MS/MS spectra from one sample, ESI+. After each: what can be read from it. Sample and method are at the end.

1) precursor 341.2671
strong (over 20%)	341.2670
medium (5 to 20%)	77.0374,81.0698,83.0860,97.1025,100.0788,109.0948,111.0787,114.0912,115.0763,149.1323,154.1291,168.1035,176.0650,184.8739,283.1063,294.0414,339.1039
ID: Tentative composition C20H37O4+. A better scan would help confirm this. Retention 6.7 min.

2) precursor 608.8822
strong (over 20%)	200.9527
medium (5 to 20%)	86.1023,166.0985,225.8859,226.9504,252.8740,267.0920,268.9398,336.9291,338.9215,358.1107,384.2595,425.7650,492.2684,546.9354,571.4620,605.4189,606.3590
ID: Likely inorganic or metal-containing ion. A better scan would help confirm this. Estimated probability 0.78. Retention 6.7 min.

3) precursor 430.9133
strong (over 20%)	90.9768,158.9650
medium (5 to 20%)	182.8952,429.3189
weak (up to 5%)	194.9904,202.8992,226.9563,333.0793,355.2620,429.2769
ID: Likely inorganic or metal-containing ion. Estimated probability 0.80. Retention 6.8 min.

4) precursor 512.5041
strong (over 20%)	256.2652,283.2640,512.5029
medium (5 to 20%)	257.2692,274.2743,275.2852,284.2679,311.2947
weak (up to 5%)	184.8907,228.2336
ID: The ion is C32H66NO3+. A better scan would help confirm this. Retention 6.7 min.

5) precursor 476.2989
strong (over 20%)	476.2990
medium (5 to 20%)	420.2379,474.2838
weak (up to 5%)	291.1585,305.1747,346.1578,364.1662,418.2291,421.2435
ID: Tentative composition C25H43NNaO6+. A better scan would help confirm this. Retention 6.8 min.

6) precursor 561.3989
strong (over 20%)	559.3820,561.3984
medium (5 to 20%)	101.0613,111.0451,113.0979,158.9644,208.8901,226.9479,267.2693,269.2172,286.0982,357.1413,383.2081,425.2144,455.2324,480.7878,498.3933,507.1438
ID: Tentative composition C28H58NaO9+. A better scan would help confirm this. Retention 6.7 min.

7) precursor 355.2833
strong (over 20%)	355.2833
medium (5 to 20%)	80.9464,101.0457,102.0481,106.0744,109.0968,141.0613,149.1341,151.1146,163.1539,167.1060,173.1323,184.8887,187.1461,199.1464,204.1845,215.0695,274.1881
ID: Tentative composition C21H39O4+. A better scan would help confirm this. Retention 6.7 min.

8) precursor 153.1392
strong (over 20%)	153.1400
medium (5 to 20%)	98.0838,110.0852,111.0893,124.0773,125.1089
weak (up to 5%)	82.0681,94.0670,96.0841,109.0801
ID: The ion is C9H17N2+. A better scan would help confirm this. Retention 6.7 min.

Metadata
Sample origin: Prevotella oralis
Instrument: maXis
Preparation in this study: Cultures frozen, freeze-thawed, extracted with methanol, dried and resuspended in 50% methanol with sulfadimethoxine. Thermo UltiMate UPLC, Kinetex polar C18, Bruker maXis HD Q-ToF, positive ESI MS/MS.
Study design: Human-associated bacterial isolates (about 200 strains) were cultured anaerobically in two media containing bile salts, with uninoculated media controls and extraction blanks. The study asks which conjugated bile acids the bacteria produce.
Time: 72 h anaerobic incubation
Material: bacterial culture
Extract: methanol
Medium: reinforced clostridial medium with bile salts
Strain: Prevotella oralis HGA0225
Method: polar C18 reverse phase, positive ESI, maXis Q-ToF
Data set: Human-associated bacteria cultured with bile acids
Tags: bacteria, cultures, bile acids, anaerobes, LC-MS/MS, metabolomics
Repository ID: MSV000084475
